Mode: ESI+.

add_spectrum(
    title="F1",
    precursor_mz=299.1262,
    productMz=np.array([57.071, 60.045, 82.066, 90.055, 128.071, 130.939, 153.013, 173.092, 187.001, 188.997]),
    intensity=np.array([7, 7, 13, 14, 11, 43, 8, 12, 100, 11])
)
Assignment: By mass alone: 128.071 C6H10NO2+, 90.055 C3H8NO2+, 82.066 C5H8N+, 60.045 C2H6NO+, 57.071 C4H9+. It comes off at 227 s.

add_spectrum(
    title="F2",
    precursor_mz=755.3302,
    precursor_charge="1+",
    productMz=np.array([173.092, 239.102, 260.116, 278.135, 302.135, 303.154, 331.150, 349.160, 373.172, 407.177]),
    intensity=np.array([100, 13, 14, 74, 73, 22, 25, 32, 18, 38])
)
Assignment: By mass alone: 173.092 C7H13N2O3+. Ranked ion formulas (unconfirmed): C36H47N6O12+, score 0.18. It comes off at 263 s.

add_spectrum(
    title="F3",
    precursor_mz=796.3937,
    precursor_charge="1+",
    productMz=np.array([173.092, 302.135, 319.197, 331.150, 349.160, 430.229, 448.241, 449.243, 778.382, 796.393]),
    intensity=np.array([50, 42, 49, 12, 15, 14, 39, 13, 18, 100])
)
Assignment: By mass alone: 173.092 C7H13N2O3+. It comes off at 190 s.

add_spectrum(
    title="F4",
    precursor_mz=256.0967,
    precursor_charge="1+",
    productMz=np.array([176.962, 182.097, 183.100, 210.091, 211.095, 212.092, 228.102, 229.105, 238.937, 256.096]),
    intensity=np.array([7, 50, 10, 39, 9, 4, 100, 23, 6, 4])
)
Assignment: Ion formula probably C15H14NO3+. It comes off at 245 s.
Peak assignments: m/z 182.097 C13H12N+ (loss of C2H2O3); m/z 210.091 C14H12NO+ (loss of CH2O2); m/z 228.102 C14H14NO2+ (loss of CO); m/z 256.096 C15H14NO3+ (precursor)

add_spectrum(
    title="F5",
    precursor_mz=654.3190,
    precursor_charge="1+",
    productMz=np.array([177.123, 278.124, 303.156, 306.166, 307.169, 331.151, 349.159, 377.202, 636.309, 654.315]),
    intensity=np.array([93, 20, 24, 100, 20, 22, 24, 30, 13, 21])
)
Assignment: Unknown. It comes off at 251 s.

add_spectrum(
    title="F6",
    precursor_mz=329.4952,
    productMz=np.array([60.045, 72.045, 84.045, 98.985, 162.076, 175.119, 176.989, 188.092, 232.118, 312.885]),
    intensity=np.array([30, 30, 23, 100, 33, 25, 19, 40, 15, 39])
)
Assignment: By mass alone: 84.045 C4H6NO+, 72.045 C3H6NO+. Possible markers: 84.045 (glutamate or glutamine fragment). It comes off at 270 s.

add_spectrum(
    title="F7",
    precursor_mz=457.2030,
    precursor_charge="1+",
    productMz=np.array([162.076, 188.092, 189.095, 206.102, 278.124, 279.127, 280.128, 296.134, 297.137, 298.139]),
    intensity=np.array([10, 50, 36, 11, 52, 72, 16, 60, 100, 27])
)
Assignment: Ranked ion formulas (unconfirmed): C21H33N2O7S+, score 0.11. It comes off at 154 s.

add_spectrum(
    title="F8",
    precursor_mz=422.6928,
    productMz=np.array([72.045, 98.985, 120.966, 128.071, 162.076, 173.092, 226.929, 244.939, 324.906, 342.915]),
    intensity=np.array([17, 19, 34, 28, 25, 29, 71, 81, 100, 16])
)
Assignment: By mass alone: 173.092 C7H13N2O3+, 128.071 C6H10NO2+, 72.045 C3H6NO+. It comes off at 148 s.

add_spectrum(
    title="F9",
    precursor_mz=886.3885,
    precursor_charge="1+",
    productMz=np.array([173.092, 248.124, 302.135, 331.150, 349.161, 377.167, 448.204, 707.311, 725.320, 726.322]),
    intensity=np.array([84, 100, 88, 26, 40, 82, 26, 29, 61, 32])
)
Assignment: By mass alone: 173.092 C7H13N2O3+. It comes off at 308 s.

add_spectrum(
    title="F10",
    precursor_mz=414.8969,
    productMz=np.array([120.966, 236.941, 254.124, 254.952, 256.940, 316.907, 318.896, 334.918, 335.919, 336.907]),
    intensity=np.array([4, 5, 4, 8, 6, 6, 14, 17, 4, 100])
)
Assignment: Reads as inorganic or metal-containing ion. It comes off at 143 s.

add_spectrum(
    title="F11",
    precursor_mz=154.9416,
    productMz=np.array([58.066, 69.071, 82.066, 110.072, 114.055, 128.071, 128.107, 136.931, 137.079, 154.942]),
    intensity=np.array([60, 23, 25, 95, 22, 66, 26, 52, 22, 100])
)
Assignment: Losses from the precursor: H2O to 136.931. It comes off at 232 s.

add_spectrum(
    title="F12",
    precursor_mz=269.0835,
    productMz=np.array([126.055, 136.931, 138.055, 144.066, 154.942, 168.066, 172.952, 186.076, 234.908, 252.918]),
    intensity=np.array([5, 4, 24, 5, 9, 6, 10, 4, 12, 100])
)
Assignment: Unknown. It comes off at 197 s.

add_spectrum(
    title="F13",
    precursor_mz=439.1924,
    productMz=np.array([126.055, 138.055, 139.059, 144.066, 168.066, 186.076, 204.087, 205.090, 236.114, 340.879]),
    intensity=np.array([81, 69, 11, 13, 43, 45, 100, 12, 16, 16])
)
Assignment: By mass alone: 168.066 C8H10NO3+, 144.066 C6H10NO3+, 138.055 C7H8NO2+, 126.055 C6H8NO2+. It comes off at 162 s.

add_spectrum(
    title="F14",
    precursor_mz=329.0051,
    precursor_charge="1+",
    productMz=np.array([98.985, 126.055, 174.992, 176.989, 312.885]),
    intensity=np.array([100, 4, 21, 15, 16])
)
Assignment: [M+K]+ of C10H14N2O4S2; a weak lead is sultiame, NS(=O)(=O)c1ccc(N2CCCCS2(=O)=O)cc1 or something close to it. Likely class: Benzene and substituted derivatives. It comes off at 162 s.
Structure candidates for C10H14N2O4S2 [M+K]+, most likely first: sultiame, NS(=O)(=O)c1ccc(N2CCCCS2(=O)=O)cc1: 0.30; other: 0.70
Peak assignments: m/z 98.985 C2H4KO2+; m/z 176.989 C6H6KN2S+

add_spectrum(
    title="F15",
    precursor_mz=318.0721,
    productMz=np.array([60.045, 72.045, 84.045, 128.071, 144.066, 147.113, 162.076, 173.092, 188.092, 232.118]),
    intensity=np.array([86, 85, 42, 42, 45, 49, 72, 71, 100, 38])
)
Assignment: By mass alone: 144.066 C6H10NO3+, 128.071 C6H10NO2+, 84.045 C4H6NO+, 72.045 C3H6NO+. Possible markers: 84.045 (glutamate or glutamine fragment). It comes off at 200 s.

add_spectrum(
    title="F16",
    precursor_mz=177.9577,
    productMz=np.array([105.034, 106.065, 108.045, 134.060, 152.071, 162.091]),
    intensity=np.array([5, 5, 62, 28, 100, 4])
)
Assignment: Unassigned. It comes off at 184 s.

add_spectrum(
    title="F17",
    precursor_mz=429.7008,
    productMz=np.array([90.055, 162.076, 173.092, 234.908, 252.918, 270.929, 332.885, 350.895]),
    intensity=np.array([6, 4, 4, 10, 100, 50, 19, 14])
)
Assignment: Reads as inorganic or metal-containing ion. It comes off at 175 s.

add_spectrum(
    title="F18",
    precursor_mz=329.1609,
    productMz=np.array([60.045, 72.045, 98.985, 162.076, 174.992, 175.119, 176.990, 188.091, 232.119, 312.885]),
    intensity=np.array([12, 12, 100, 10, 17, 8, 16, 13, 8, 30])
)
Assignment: By mass alone: 72.045 C3H6NO+, 60.045 C2H6NO+. It comes off at 267 s.

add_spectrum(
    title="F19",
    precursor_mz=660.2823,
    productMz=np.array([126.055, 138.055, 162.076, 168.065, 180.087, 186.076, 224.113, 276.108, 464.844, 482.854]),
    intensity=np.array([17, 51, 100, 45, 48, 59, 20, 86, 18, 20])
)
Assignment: By mass alone: 138.055 C7H8NO2+, 126.055 C6H8NO2+. It comes off at 163 s.

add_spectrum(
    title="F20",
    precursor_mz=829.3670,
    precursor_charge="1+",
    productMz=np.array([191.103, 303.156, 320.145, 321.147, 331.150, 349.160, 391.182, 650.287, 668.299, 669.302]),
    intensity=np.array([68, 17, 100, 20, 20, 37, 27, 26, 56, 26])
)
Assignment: Unknown. It comes off at 251 s.

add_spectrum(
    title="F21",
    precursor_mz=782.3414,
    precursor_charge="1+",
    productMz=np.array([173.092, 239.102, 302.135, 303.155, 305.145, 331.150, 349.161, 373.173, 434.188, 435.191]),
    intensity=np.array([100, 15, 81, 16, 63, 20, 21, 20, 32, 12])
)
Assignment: By mass alone: 173.092 C7H13N2O3+. It comes off at 229 s.

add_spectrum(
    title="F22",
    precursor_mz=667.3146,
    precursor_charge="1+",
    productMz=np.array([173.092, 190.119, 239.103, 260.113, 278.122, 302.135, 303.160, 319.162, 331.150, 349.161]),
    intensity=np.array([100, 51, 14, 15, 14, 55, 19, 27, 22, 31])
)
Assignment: By mass alone: 173.092 C7H13N2O3+. It comes off at 196 s.

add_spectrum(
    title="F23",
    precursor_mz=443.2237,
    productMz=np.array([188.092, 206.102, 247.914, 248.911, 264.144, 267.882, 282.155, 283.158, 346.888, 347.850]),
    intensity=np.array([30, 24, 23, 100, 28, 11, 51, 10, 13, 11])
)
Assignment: Reads as magnesium adduct ion (MgC16H37NO11+). It comes off at 154 s.

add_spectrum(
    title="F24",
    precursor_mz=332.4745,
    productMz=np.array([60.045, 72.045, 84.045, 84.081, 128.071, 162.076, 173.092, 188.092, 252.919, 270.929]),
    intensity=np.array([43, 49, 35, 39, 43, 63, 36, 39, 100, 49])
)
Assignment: By mass alone: 128.071 C6H10NO2+, 84.081 C5H10N+, 84.045 C4H6NO+, 72.045 C3H6NO+. Possible markers: 84.081 (lysine or pipecolate immonium), 84.045 (glutamate or glutamine fragment). It comes off at 189 s.

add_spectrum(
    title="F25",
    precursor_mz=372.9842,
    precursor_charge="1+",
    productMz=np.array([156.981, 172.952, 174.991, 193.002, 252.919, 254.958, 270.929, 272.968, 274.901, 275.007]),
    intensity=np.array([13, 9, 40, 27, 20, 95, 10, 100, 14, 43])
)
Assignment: Reads as inorganic or metal-containing ion. It comes off at 179 s.

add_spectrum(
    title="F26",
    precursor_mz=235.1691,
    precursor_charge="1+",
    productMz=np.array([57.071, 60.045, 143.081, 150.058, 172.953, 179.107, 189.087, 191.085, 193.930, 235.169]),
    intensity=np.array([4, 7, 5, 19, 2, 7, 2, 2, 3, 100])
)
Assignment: By mass alone: 57.071 C4H9+. It comes off at 202 s.

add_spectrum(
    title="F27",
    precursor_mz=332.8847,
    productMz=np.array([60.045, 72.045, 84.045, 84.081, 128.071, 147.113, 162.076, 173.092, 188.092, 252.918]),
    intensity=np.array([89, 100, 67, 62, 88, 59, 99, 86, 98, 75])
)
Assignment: Reads as inorganic or metal-containing ion. This scan alone may not settle the call. It comes off at 190 s.

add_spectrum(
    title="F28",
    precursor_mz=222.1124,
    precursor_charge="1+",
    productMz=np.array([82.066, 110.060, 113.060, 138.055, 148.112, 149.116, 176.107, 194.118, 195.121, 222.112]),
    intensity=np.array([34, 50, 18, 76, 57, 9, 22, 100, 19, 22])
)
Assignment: Likely formula C12H15NO3 ([M+H]+, ion C12H16NO3+). It comes off at 237 s.
Peak assignments: m/z 82.066 C5H8N+; m/z 110.060 C6H8NO+; m/z 113.060 C6H9O2+; m/z 138.055 C7H8NO2+ (loss of C5H8O); m/z 148.112 C10H14N+ (loss of C2H2O3); m/z 176.107 C11H14NO+ (loss of CH2O2); m/z 194.118 C11H16NO2+ (loss of CO); m/z 222.112 C12H16NO3+ (precursor)

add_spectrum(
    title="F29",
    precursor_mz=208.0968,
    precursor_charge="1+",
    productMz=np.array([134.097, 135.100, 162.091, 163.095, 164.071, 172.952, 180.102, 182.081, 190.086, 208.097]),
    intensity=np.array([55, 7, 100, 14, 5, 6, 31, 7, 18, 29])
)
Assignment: Likely formula C11H13NO3 ([M+H]+, ion C11H14NO3+). It comes off at 251 s.
Peak assignments: m/z 134.097 C9H12N+ (loss of C2H2O3); m/z 162.091 C10H12NO+ (loss of CH2O2); m/z 164.071 C9H10NO2+ (loss of C2H4O); m/z 180.102 C10H14NO2+ (loss of CO); m/z 182.081 C9H12NO3+ (loss of C2H2); m/z 190.086 C11H12NO2+ (loss of H2O); m/z 208.097 C11H14NO3+ (precursor)

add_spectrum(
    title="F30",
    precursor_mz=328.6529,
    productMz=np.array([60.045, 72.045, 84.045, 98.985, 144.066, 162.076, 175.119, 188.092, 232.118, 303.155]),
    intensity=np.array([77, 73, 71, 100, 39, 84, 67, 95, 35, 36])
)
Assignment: By mass alone: 84.045 C4H6NO+, 72.045 C3H6NO+. Possible markers: 84.045 (glutamate or glutamine fragment). It comes off at 279 s.

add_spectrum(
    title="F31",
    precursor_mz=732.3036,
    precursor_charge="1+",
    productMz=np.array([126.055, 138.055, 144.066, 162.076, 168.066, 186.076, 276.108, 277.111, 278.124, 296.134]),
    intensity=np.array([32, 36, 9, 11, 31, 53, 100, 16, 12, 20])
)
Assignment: By mass alone: 144.066 C6H10NO3+, 138.055 C7H8NO2+, 126.055 C6H8NO2+. It comes off at 225 s.

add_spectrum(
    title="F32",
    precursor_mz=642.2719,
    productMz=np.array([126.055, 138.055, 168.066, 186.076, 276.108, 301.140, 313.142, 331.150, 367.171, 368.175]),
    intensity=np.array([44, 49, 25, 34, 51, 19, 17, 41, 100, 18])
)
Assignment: By mass alone: 138.055 C7H8NO2+, 126.055 C6H8NO2+. It comes off at 162 s.

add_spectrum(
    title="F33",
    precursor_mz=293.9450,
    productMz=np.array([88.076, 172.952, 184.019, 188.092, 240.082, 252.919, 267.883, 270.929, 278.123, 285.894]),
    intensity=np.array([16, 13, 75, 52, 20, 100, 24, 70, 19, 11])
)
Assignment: By mass alone: 88.076 C4H10NO+. It comes off at 171 s.

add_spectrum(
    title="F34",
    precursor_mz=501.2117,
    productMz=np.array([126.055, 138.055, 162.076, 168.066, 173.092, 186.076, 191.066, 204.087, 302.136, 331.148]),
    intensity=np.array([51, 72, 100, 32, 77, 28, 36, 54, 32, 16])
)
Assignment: Ranked ion formulas (unconfirmed): C22H33N2O11+, score 0.61. Assuming C22H33N2O11+: fragment formulas: 204.087 C8H14NO5+, 191.066 C6H11N2O5+, 186.076 C8H12NO4+, 173.092 C7H13N2O3+, 168.066 C8H10NO3+, 162.076 C6H12NO4+, 138.055 C7H8NO2+, 126.055 C6H8NO2+. It comes off at 291 s.

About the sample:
Species: Clostridium difficile
MS platform: UHPLC dionex 3000- qExactive Focus
Preparation in this study: Peptidoglycan extracted from exponential cultures, digested with mutanolysin, reduced with sodium borohydride, analysed by UHPLC Dionex 3000 with Q Exactive Focus in 0.1% formic acid.
Time: 6 h exponential growth
Medium: sporulation medium
Material: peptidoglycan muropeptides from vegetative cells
Strain: 630Δerm
Data set: 2020 LCMS CdifficilePGs deacetylation
Accession: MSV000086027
